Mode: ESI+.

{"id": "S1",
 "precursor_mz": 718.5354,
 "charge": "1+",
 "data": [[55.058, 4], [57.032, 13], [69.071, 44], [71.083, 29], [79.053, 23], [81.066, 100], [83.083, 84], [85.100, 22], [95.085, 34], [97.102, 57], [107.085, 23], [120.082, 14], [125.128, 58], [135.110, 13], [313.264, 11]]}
The ion is C39H77NO8P+. Much of the strong signal is not assigned to this ion. Observed at 29.2 min.

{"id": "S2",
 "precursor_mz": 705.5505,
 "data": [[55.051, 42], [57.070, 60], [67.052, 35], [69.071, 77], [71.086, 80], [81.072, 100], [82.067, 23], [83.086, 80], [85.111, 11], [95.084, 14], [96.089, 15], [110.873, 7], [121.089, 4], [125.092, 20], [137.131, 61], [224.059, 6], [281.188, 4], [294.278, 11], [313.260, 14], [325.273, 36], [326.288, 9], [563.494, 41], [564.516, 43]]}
Small ions: 83.086 C6H11+, 71.086 C5H11+, 69.071 C5H9+, 57.070 C4H9+. No formula scored well. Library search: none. Observed at 29.1 min.

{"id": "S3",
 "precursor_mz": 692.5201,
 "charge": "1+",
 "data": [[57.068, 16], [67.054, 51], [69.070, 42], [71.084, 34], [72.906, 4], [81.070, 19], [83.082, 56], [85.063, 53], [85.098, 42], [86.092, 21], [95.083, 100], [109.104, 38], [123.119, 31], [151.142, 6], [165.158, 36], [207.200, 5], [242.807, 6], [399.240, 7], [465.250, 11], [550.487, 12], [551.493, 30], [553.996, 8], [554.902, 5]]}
The ion is C37H75NO8P+. Much of the strong signal is not assigned to this ion. Observed at 29.6 min.

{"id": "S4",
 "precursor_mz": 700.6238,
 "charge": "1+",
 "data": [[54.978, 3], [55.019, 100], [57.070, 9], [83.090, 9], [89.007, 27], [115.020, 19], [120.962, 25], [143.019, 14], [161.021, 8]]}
Small ions: 57.070 C4H9+, 55.019 C3H3O+. No formula scored well. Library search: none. Observed at 29.6 min.

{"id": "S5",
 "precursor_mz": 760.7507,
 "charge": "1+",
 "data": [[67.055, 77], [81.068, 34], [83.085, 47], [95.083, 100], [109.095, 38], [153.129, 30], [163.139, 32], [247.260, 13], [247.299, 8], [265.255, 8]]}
Small ions: 83.085 C6H11+, 67.055 C5H7+. No formula scored well. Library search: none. Observed at 29.3 min.

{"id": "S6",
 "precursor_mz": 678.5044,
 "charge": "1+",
 "data": [[55.053, 13, "C4H7+"], [57.070, 100, "C4H9+"], [67.053, 15, "C5H7+"], [69.070, 18, "C5H9+"], [69.093, 5], [71.084, 40, "C5H11+"], [81.070, 21, "C6H9+"], [83.086, 25, "C6H11+"], [85.099, 11], [95.084, 10, "C7H11+"], [96.045, 30, "C5H6NO+"], [99.112, 14], [109.100, 18, "C8H13+"], [123.116, 4], [151.135, 11], [236.735, 7], [268.273, 9], [313.269, 4], [537.490, 23, "C34H65O4+"]]}
C36H73NO8P+; most likely C36H72NO8P as [M+H]+. No structure assigned. Likely class: Glycerophospholipids. Observed at 29.3 min.

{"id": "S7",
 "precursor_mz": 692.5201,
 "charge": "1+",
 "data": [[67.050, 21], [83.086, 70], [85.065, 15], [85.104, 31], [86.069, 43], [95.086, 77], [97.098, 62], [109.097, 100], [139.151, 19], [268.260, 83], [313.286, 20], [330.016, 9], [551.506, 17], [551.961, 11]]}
Ion formula probably C37H75NO8P+. Much of the strong signal is not assigned to this ion. Observed at 29.8 min.

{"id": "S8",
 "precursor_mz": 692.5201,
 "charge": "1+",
 "data": [[55.052, 8], [57.068, 55, "C4H9+"], [67.055, 36, "C5H7+"], [69.068, 41], [71.088, 100], [81.068, 21, "C6H9+"], [81.998, 6], [83.085, 81, "C6H11+"], [85.100, 13, "C6H13+"], [95.082, 75], [97.102, 22, "C7H13+"], [109.101, 17, "C8H13+"], [111.110, 20], [123.116, 21, "C9H15+"], [137.129, 20], [216.072, 8], [282.289, 5], [296.294, 40, "C19H38NO+"], [327.285, 19, "C20H39O3+"], [551.485, 42, "C31H68O5P+"], [553.390, 3]]}
The ion is C37H75NO8P+. Likely class: Glycerophospholipids. Observed at 29.1 min.

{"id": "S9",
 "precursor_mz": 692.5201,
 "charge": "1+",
 "data": [[57.068, 86, "C4H9+"], [67.053, 15, "C5H7+"], [71.081, 10], [83.106, 8], [85.099, 100], [95.084, 16, "C7H11+"], [97.097, 10], [113.133, 43, "C8H17+"], [170.966, 20], [235.230, 19], [283.218, 12], [551.495, 10]]}
Ion formula probably C37H75NO8P+. Observed at 29.8 min.

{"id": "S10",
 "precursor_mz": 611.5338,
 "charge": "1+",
 "data": [[70.066, 100, "C4H8N+"], [73.045, 8], [111.077, 10], [115.080, 29], [116.068, 18], [256.245, 4], [256.813, 7], [266.993, 43], [305.292, 28, "C20H37N2+"], [309.291, 17, "C19H37N2O+"]]}
Ion formula probably C36H71N2O5+. Likely class: Carboxylic acids and derivatives. This scan alone may not settle the call. Observed at 29.4 min.

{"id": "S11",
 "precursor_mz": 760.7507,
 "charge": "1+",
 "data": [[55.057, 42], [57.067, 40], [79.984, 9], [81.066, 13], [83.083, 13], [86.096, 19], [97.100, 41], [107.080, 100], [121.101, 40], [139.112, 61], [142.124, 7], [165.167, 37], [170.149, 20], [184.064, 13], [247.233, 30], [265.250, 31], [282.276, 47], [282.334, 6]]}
Ion formula probably C50H98NO3+. Much of the strong signal is not assigned to this ion. Observed at 29.2 min.

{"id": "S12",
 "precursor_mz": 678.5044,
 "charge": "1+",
 "data": [[57.066, 16], [69.069, 56, "C5H9+"], [71.086, 33, "C5H11+"], [81.072, 88, "C6H9+"], [82.985, 5], [83.087, 59, "C6H11+"], [85.064, 20, "C5H9O+"], [85.101, 100, "C6H13+"], [95.084, 62, "C7H11+"], [97.100, 11, "C7H13+"], [109.097, 33], [111.115, 23, "C8H15+"], [123.115, 41, "C9H15+"], [151.142, 6], [207.211, 23, "C15H27+"], [243.223, 5], [268.268, 20], [282.268, 5], [282.326, 8], [313.264, 14], [536.485, 4], [537.480, 13]]}
The ion is C36H73NO8P+. Likely class: Glycerophospholipids. This scan alone may not settle the call. Observed at 29.1 min.

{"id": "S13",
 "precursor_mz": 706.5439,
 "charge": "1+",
 "data": [[57.070, 34, "C4H9+"], [71.085, 36, "C5H11+"], [85.102, 10, "C6H13+"], [95.084, 100, "C7H11+"], [109.105, 17], [121.102, 26, "C9H13+"], [122.101, 18], [135.109, 20], [141.961, 4], [151.907, 9], [179.170, 32], [226.121, 9], [283.273, 13]]}
Ion formula probably C38H77NO8P+. This scan alone may not settle the call. Observed at 29.2 min.

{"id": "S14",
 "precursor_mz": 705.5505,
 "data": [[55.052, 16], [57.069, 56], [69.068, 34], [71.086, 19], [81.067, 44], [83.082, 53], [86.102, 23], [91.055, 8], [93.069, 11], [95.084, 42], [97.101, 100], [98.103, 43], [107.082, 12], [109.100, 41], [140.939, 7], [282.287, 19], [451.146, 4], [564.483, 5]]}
Small ions: 97.101 C7H13+, 71.086 C5H11+, 69.068 C5H9+, 57.069 C4H9+. No formula scored well. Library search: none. Observed at 29.3 min.

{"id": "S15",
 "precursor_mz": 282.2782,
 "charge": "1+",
 "data": [[57.075, 7], [69.068, 56, "C5H9+"], [71.081, 9], [81.065, 48], [83.084, 100, "C6H11+"], [84.074, 10], [86.059, 97, "C4H8NO+"], [97.090, 8], [111.079, 12, "C7H11O+"], [113.091, 44], [114.094, 11], [114.123, 6], [121.090, 11], [135.113, 91], [149.128, 77], [151.146, 53, "C11H19+"], [170.161, 12]]}
Ion formula probably C18H36NO+. Observed at 29.1 min.

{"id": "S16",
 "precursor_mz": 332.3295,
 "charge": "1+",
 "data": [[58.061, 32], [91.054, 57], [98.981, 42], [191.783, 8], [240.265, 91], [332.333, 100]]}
The ion is C23H42N+. This scan alone may not settle the call. Much of the strong signal is not assigned to this ion. Observed at 29.5 min.

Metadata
Sample origin: Streptomyces sp.
Acquired on: 6530A Q-TOF LC/MS
Study design: Extracts of environmental Streptomyces and Nocardia actinobacterial isolates from Mexico were profiled by LC-MS/MS for natural products discovery. The design is a survey of isolates without treatment groups.
Project: Mexican Actinobacterial Isolates
